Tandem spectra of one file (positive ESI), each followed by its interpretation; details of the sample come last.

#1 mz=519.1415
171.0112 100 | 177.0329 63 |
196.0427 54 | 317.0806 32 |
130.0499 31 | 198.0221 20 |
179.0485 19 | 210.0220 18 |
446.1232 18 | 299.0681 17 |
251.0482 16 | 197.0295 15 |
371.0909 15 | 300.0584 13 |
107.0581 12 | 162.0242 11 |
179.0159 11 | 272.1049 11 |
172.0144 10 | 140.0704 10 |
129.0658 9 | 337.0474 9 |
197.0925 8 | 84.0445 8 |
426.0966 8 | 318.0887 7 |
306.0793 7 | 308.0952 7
C19H27N4O11S+; most likely C19H26N4O11S as [M+H]+. No structure assigned. Estimated probability 0.80. tR 30 s.
Peak assignments: m/z 446.1232 C17H24N3O9S+ | m/z 426.0966 C17H20N3O8S+ | m/z 371.0909 C15H19N2O7S+ | m/z 318.0887 C18H12N3O3+ | m/z 317.0806 C12H17N2O6S+ | m/z 300.0584 C11H12N2O8+• | m/z 210.0220 C9H8NO3S+ | m/z 198.0221 C8H8NO3S+ | m/z 197.0925 C9H13N2O3+ | m/z 197.0295 C5H9O8+ | m/z 196.0427 C9H10NO2S+ | m/z 179.0159 C9H7O2S+ | m/z 171.0112 C7H7O3S+ | m/z 162.0242 C8H6N2S+• | m/z 140.0704 C7H10NO2+ | m/z 130.0499 C5H8NO3+ | m/z 129.0658 C5H9N2O2+ | m/z 84.0445 C4H6NO+

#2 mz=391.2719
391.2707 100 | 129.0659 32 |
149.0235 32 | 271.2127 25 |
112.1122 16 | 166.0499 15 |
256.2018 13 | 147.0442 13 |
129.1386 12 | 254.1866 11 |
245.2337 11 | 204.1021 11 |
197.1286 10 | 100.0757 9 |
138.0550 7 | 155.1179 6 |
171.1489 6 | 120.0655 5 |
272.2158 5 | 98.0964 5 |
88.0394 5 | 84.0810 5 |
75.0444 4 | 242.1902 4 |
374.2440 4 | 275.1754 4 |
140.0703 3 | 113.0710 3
Ion formula probably C21H35N4O3+. Estimated probability 0.56. tR 31 s.
Peak assignments: m/z 391.2707 precursor | m/z 374.2440 C21H32N3O3+ | m/z 275.1754 C16H23N2O2+ | m/z 271.2127 C13H27N4O2+ | m/z 256.2018 C13H26N3O2+ | m/z 254.1866 C13H24N3O2+ | m/z 245.2337 C12H29N4O+ | m/z 242.1902 C17H24N+ | m/z 204.1021 C12H14NO2+ | m/z 197.1286 C10H17N2O2+ | m/z 171.1489 C9H19N2O+ | m/z 166.0499 C8H8NO3+ | m/z 155.1179 C8H15N2O+ | m/z 149.0235 C8H5O3+ | m/z 147.0442 C9H7O2+ | m/z 140.0703 C7H10NO2+ | m/z 138.0550 C7H8NO2+ | m/z 129.1386 C7H17N2+ | m/z 129.0659 C5H9N2O2+ | m/z 120.0655 C4H10NO3+ | m/z 113.0710 C5H9N2O+ | m/z 112.1122 C7H14N+ | m/z 100.0757 C5H10NO+ | m/z 98.0964 C6H12N+ | m/z 88.0394 C3H6NO2+ | m/z 84.0810 C5H10N+ | m/z 75.0444 C3H7O2+

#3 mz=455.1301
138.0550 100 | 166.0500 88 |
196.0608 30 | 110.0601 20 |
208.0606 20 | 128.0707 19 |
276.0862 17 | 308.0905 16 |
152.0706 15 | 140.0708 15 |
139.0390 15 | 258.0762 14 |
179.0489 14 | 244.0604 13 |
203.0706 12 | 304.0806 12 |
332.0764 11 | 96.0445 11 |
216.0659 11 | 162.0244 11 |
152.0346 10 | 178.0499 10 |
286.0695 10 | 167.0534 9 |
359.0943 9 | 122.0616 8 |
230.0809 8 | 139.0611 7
Tentative formulas, best first: C19H23N2O11+ (score 0.65, explains 96%). If right, neutral C19H22N2O11, [M+H]+. Under C19H23N2O11+: main product ions: 332.0764 C16H14NO7+, 308.0905 C18H14NO4+, 304.0806 C15H14NO6+, 276.0862 C14H14NO5+, 258.0762 C14H12NO4+, 244.0604 C13H10NO4+, 230.0809 C13H12NO3+, 216.0659 C12H10NO3+, 208.0606 C10H10NO4+, 203.0706 C12H11O3+, 196.0608 C9H10NO4+, 179.0489 C13H7O+, 178.0499 C9H8NO3+, 166.0500 C8H8NO3+, 152.0706 C8H10NO2+, 152.0346 C7H6NO3+, 140.0708 C7H10NO2+, 139.0390 C7H7O3+, 138.0550 C7H8NO2+, 128.0707 C6H10NO2+, 110.0601 C6H8NO+, 96.0445 C5H6NO+. tR 33 s.

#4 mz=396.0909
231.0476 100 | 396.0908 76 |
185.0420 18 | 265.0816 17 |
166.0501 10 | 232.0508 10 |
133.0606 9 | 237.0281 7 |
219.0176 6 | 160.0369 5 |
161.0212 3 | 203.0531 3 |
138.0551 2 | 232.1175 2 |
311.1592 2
[M+Na]+ of C15H19NO10; probably DIMBOA + O-Hex, COc1ccc2c(c1)OC(OC1OC(CO)C(O)C(O)C1O)C(=O)N2O or a near isomer. Likely class: Organooxygen compounds. Estimated probability 0.85. tR 35 s.
Ranked candidates for C15H19NO10 [M+Na]+: DIMBOA + O-Hex, COc1ccc2c(c1)OC(OC1OC(CO)C(O)C(O)C1O)C(=O)N2O (85%) | other (15%)
Peak assignments: m/z 396.0908 precursor | m/z 231.0476 C7H12NaO7+ | m/z 185.0420 C6H10NaO5+ | m/z 166.0501 C8H8NO3+ | m/z 160.0369 C7H7NNaO2+

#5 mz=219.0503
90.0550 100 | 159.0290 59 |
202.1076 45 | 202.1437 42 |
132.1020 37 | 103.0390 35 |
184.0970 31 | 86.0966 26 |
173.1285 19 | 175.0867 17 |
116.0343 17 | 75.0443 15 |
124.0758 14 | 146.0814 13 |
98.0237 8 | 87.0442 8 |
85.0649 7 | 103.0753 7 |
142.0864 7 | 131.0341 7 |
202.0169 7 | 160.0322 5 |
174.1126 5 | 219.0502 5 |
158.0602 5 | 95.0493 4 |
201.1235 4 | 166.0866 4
Neutral losses: C2H4O2 to 159.0290. Low-mass fragments fit 116.0343 C4H6NO3+, 103.0390 C4H7O3+, 98.0237 C4H4NO2+, 87.0442 C4H7O2+, 85.0649 C5H9O+, 75.0443 C3H7O2+. tR 37 s.

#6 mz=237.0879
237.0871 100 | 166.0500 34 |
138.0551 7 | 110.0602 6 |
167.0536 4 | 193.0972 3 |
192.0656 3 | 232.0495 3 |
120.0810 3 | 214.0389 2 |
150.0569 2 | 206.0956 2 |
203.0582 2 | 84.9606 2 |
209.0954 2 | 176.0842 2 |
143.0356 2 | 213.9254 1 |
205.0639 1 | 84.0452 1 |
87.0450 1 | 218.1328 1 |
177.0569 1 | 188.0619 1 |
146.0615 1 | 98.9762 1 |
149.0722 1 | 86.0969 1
C11H13N2O4+; most likely C11H12N2O4 as [M+H]+. No structure assigned. Estimated probability 0.83. tR 38 s.
Peak assignments: m/z 237.0871 precursor | m/z 193.0972 C10H13N2O2+ | m/z 192.0656 C10H10NO3+ | m/z 166.0500 C8H8NO3+ | m/z 138.0551 C7H8NO2+ | m/z 120.0810 C8H10N+ | m/z 110.0602 C6H8NO+ | m/z 87.0450 C4H7O2+ | m/z 84.0452 C4H6NO+

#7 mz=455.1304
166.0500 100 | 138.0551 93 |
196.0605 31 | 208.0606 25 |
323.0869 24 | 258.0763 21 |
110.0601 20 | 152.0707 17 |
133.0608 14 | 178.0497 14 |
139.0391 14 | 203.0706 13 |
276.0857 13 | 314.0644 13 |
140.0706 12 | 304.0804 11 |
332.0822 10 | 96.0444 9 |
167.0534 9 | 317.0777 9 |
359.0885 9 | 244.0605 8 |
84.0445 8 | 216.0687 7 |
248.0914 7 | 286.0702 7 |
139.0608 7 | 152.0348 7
Neutral losses: C5H8O4 to 323.0869. Low-mass fragments fit 152.0707 C8H10NO2+, 139.0391 C7H7O3+, 138.0551 C7H8NO2+, 110.0601 C6H8NO+, 96.0444 C5H6NO+, 84.0445 C4H6NO+. Tentative formulas, best first: C20H27N2O6S2+ (score 0.24, explains 100%). tR 38 s.

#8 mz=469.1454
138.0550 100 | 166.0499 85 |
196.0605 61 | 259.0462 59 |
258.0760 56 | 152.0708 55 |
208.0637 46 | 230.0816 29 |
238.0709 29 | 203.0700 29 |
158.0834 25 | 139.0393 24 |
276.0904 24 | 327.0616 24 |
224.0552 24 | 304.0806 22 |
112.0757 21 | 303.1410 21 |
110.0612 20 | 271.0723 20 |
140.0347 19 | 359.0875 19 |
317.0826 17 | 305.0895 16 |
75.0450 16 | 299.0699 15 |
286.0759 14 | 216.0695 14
Tentative formulas, best first: C20H25N2O11+ (score 0.74, explains 92%). If right, neutral C20H24N2O11, [M+H]+. Under C20H25N2O11+: fragment formulas: 359.0875 C17H15N2O7+, 317.0826 C8H17N2O11+, 304.0806 C15H14NO6+, 286.0759 C8H16NO10+, 271.0723 C14H11N2O4+, 259.0462 C10H11O8+, 258.0760 C14H12NO4+, 238.0709 C11H12NO5+, 230.0816 C13H12NO3+, 224.0552 C10H10NO5+, 203.0700 C12H11O3+, 196.0605 C9H10NO4+, 166.0499 C8H8NO3+, 152.0708 C8H10NO2+, 140.0347 C6H6NO3+, 139.0393 C7H7O3+, 138.0550 C7H8NO2+, 112.0757 C6H10NO+, 75.0450 C3H7O2+. tR 39 s.

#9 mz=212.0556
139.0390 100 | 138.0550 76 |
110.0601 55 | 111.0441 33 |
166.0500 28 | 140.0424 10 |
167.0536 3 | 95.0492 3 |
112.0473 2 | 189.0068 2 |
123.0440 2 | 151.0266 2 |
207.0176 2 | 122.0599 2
Likely DIMBOA, COc1ccc2c(c1)OC(O)C(=O)N2O (C9H9NO5, [M+H]+). Estimated probability 0.74. tR 40 s.
Ranked candidates for C9H9NO5 [M+H]+: DIMBOA, COc1ccc2c(c1)OC(O)C(=O)N2O (74%) | 2,5-dihydroxy-7-methoxy-4H-1,4-benzoxazin-3-one, COc1cc(O)c2c(c1)OC(O)C(=O)N2 (3%) | other (23%)
Peak assignments: m/z 166.0500 C8H8NO3+ | m/z 139.0390 C7H7O3+ | m/z 138.0550 C7H8NO2+ | m/z 111.0441 C6H7O2+ | m/z 110.0601 C6H8NO+

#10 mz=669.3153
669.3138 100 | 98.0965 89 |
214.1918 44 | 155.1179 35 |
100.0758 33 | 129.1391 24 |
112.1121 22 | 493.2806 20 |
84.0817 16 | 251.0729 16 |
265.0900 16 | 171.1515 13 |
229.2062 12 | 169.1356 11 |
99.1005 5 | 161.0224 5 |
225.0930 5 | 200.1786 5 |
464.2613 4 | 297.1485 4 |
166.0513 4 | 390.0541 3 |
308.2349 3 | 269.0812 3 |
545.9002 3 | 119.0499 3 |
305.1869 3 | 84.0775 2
C34H45N4O10+; most likely C34H44N4O10 as [M+H]+. No structure assigned. Estimated probability 0.74. tR 41 s.
Peak assignments: m/z 669.3138 precursor | m/z 493.2806 C28H37N4O4+ | m/z 464.2613 C20H38N3O9+ | m/z 297.1485 C19H21O3+ | m/z 214.1918 C11H24N3O+ | m/z 155.1179 C8H15N2O+ | m/z 129.1391 C7H17N2+ | m/z 112.1121 C7H14N+ | m/z 100.0758 C5H10NO+ | m/z 98.0965 C6H12N+ | m/z 84.0817 C5H10N+

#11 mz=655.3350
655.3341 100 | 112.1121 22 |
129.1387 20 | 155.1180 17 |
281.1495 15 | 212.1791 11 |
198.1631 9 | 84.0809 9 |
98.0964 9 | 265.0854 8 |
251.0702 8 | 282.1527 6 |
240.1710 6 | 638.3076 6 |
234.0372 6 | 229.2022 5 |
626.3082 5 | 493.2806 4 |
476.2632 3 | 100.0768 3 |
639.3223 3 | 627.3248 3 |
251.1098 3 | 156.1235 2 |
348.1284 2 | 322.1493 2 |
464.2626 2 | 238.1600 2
C34H47N4O9+; most likely C34H46N4O9 as [M+H]+. No structure assigned. This scan alone may not settle the call. Estimated probability 0.86. tR 41 s.
Peak assignments: m/z 655.3341 precursor | m/z 638.3076 C34H44N3O9+ | m/z 626.3082 C33H44N3O9+ | m/z 493.2806 C28H37N4O4+ | m/z 348.1284 C14H22NO9+ | m/z 322.1493 C13H24NO8+ | m/z 281.1495 C14H21N2O4+ | m/z 265.0854 C17H13O3+ | m/z 251.0702 C16H11O3+ | m/z 240.1710 C12H22N3O2+ | m/z 238.1600 C17H20N+ | m/z 234.0372 C8H10O8+• | m/z 229.2022 C11H25N4O+ | m/z 155.1180 C8H15N2O+ | m/z 129.1387 C7H17N2+ | m/z 112.1121 C7H14N+ | m/z 98.0964 C6H12N+ | m/z 84.0809 C5H10N+

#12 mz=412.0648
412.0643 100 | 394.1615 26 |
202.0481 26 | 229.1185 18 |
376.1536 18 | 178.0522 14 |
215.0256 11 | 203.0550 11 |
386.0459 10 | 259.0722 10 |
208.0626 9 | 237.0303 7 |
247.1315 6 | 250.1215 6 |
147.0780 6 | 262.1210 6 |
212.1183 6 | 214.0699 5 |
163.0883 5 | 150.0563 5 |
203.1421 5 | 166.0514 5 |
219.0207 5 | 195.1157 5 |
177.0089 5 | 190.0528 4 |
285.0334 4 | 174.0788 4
Ion formula probably C15H19KNO10+. This ion alone may not settle the call. tR 41 s.

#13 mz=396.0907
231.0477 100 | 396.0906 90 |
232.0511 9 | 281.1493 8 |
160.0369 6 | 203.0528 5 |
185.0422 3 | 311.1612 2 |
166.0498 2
[M+Na]+ of C15H19NO10; probably DIMBOA + O-Hex, COc1ccc2c(c1)OC(OC1OC(CO)C(O)C(O)C1O)C(=O)N2O or a near isomer. This scan alone may not settle the call. Estimated probability 0.77. tR 41 s.
Ranked candidates for C15H19NO10 [M+Na]+: DIMBOA + O-Hex, COc1ccc2c(c1)OC(OC1OC(CO)C(O)C(O)C1O)C(=O)N2O (77%) | other (23%)
Peak assignments: m/z 396.0906 precursor | m/z 231.0477 C7H12NaO7+ | m/z 203.0528 C6H12NaO6+ | m/z 160.0369 C7H7NNaO2+

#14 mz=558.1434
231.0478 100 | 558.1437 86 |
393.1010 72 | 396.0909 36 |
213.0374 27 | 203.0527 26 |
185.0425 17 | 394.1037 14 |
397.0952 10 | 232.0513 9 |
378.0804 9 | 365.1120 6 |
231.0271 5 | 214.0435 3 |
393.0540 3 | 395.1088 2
C21H29NNaO15+; most likely C21H29NO15 as [M+Na]+. No structure assigned. Estimated probability 0.78. tR 44 s.
Peak assignments: m/z 558.1437 precursor | m/z 396.0909 C15H19NNaO10+ | m/z 378.0804 C15H17NNaO9+ | m/z 231.0478 C7H12NaO7+ | m/z 231.0271 C10H8NaO5+ | m/z 213.0374 C7H10NaO6+ | m/z 203.0527 C6H12NaO6+ | m/z 185.0425 C6H10NaO5+

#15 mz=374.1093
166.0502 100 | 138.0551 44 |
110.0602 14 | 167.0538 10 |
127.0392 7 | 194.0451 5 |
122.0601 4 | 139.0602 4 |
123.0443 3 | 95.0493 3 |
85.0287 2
[M+H]+ of C15H19NO10; probably DIMBOA + O-Hex, COc1ccc2c(c1)OC(OC1OC(CO)C(O)C(O)C1O)C(=O)N2O or a near isomer. Estimated probability 0.72. tR 46 s.
Ranked candidates for C15H19NO10 [M+H]+: DIMBOA + O-Hex, COc1ccc2c(c1)OC(OC1OC(CO)C(O)C(O)C1O)C(=O)N2O (72%) | COc1ccc2c(c1)ON(O)C(=O)C2OC1OC(CO)C(O)C(O)C1O (7%) | other (21%)
Peak assignments: m/z 194.0451 C9H8NO4+ | m/z 166.0502 C8H8NO3+ | m/z 138.0551 C7H8NO2+ | m/z 127.0392 C6H7O3+ | m/z 122.0601 C7H8NO+ | m/z 110.0602 C6H8NO+

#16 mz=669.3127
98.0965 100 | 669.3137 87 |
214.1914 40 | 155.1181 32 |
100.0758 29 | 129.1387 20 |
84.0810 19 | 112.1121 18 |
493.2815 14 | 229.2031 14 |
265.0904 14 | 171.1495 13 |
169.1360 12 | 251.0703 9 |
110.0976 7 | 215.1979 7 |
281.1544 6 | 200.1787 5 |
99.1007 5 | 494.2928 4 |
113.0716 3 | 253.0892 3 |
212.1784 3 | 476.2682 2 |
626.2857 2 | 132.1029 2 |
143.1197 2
C34H45N4O10+; most likely C34H44N4O10 as [M+H]+. No structure assigned. Estimated probability 0.75. tR 46 s.
Peak assignments: m/z 669.3137 precursor | m/z 493.2815 C28H37N4O4+ | m/z 281.1544 C19H21O2+ | m/z 251.0703 C16H11O3+ | m/z 229.2031 C11H25N4O+ | m/z 214.1914 C11H24N3O+ | m/z 171.1495 C9H19N2O+ | m/z 155.1181 C8H15N2O+ | m/z 129.1387 C7H17N2+ | m/z 112.1121 C7H14N+ | m/z 100.0758 C5H10NO+ | m/z 98.0965 C6H12N+ | m/z 84.0810 C5H10N+

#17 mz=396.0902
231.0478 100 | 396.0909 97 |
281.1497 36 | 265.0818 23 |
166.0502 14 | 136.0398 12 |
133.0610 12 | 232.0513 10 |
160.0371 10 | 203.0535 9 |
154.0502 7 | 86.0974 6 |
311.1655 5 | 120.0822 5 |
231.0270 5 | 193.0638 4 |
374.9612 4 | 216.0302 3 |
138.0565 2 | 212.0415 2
[M+Na]+ of C15H19NO10; a weak lead is DIMBOA + O-Hex, COc1ccc2c(c1)OC(OC1OC(CO)C(O)C(O)C1O)C(=O)N2O or something close to it. Likely class: Organooxygen compounds. This scan alone may not settle the call. Estimated probability 0.63. tR 47 s.
Ranked candidates for C15H19NO10 [M+Na]+: DIMBOA + O-Hex, COc1ccc2c(c1)OC(OC1OC(CO)C(O)C(O)C1O)C(=O)N2O (63%) | COc1ccc2c(c1)OC(O)C(=O)N2OC1OC(CO)C(O)C(O)C1O (6%) | other (31%)
Peak assignments: m/z 396.0909 precursor | m/z 231.0478 C7H12NaO7+ | m/z 231.0270 C10H8NaO5+ | m/z 203.0535 C6H12NaO6+ | m/z 166.0502 C8H8NO3+ | m/z 160.0371 C7H7NNaO2+ | m/z 154.0502 C7H8NO3+ | m/z 136.0398 C7H6NO2+ | m/z 86.0974 C5H12N+

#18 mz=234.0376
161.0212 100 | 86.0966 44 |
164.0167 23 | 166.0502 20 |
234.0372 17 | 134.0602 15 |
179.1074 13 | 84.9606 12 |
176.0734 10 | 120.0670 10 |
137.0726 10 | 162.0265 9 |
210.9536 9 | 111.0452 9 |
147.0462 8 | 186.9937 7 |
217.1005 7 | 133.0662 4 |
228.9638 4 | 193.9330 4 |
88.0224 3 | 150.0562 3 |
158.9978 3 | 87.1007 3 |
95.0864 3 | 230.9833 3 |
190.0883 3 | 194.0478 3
[M+Na]+ of C9H9NO5; best candidate, uncertain: DIMBOA, COc1ccc2c(c1)OC(O)C(=O)N2O. This ion alone may not settle the call. Estimated probability 0.70. tR 47 s.
Peak assignments: m/z 234.0372 precursor | m/z 166.0502 C8H8NO3+ | m/z 161.0212 C7H6NaO3+

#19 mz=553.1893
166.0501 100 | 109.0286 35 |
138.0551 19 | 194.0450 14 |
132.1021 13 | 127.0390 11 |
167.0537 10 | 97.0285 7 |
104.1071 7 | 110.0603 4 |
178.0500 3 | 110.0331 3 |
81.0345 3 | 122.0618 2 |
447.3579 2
Ion formula probably C21H33N2O15+. Estimated probability 0.58. tR 48 s.
Peak assignments: m/z 194.0450 C9H8NO4+ | m/z 166.0501 C8H8NO3+ | m/z 138.0551 C7H8NO2+ | m/z 132.1021 C6H14NO2+ | m/z 127.0390 C6H7O3+ | m/z 109.0286 C6H5O2+ | m/z 104.1071 C5H14NO+ | m/z 97.0285 C5H5O2+

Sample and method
Sample origin: Zea mays
MS platform: Q-Exactive
Preparation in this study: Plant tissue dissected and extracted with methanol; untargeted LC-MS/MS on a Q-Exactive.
Material: corn plant tissue
Treatment: untreated control
Extract: methanol
Study: Corn-Bacillus Interaction V
